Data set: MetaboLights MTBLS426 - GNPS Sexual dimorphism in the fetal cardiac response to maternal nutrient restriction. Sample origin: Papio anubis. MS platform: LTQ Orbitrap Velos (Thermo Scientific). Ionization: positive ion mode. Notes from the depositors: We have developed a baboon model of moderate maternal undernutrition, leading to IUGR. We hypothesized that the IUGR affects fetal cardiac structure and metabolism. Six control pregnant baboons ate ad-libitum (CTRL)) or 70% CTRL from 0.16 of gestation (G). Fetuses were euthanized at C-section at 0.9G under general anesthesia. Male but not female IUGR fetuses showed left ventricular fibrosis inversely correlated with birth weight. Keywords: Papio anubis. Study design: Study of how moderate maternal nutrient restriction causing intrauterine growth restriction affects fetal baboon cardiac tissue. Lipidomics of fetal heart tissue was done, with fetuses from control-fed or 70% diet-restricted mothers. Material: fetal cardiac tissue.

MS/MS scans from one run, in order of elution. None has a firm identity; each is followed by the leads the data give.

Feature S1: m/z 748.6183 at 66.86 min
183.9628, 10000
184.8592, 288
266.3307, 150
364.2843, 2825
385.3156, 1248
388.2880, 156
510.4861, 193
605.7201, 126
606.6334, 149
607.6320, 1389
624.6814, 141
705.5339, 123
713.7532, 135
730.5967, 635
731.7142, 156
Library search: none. Candidate ion formulas, none certain: C42H87NO7P+ 0.54. If right, neutral C42H86NO7P, [M+H]+.

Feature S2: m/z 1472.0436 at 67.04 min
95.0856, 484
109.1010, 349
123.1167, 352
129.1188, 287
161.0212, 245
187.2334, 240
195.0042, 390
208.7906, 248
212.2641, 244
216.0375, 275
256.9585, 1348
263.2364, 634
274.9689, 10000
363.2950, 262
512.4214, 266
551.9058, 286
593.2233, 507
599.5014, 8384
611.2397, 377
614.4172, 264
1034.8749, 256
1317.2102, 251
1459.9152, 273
Ion formula probably C81H150NO17P2+. The selected precursor is its M+1 isotope peak.

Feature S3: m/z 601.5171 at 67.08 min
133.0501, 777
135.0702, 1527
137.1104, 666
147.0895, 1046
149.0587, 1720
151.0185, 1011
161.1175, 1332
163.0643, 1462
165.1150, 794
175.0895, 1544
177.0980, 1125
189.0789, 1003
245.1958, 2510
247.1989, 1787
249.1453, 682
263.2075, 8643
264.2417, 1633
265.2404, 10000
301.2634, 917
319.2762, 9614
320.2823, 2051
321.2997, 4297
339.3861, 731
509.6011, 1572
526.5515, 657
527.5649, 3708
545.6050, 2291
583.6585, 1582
Ion formula probably C39H69O4+. A better scan would help confirm this. Much of the strong signal is not assigned to this ion.

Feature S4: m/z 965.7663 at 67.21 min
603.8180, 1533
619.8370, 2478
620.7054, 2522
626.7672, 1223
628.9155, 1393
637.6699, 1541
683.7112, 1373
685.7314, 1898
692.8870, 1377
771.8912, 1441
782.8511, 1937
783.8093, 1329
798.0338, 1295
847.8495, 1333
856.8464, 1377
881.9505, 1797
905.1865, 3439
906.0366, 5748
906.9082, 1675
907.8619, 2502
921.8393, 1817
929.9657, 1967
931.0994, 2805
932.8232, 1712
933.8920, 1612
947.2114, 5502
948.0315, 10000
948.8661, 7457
Ion formula probably C56H106N2O8P+. A better scan would help confirm this. Much of the strong signal is not assigned to this ion.

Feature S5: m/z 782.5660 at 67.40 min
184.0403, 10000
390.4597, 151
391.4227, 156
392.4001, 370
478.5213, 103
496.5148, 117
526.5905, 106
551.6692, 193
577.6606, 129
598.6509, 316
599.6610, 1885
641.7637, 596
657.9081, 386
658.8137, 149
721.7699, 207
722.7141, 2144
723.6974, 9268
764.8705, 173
Ion formula probably C44H81NO8P+. Much of the strong signal is not assigned to this ion.

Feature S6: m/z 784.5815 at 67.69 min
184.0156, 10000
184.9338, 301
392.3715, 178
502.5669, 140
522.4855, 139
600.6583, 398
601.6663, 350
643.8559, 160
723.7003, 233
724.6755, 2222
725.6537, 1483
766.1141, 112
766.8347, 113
Tentatively the lipid PC 36:3 (C44H82NO8P, [M+H]+). A better scan would help confirm this.
Peak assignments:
- 184.0156: C7H7NO3P+

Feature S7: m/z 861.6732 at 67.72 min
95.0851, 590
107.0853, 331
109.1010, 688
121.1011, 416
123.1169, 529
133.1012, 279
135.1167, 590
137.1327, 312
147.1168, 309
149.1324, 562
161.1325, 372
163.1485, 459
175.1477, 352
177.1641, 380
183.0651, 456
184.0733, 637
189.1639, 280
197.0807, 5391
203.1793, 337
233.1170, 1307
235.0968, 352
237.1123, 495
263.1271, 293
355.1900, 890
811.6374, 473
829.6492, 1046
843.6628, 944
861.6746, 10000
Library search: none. Formula: undetermined. Mass differences fit H2O to 843.6628, CH4O to 829.6492. Small ions: 163.1485 C12H19+, 161.1325 C12H17+, 149.1324 C11H17+, 147.1168 C11H15+, 137.1327 C10H17+, 135.1167 C10H15+, 133.1012 C10H13+, 123.1169 C9H15+, 121.1011 C9H13+, 109.1010 C8H13+, 107.0853 C8H11+, 95.0851 C7H11+.

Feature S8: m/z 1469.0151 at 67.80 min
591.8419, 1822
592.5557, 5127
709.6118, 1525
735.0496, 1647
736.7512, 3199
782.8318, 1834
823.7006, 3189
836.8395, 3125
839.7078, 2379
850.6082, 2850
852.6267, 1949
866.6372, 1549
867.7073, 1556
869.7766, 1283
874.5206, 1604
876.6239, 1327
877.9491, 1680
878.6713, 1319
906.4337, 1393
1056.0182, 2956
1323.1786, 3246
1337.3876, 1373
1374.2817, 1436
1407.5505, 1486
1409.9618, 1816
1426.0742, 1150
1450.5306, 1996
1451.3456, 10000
Ion formula probably C81H148NO17P2+. Much of the strong signal is not assigned to this ion.
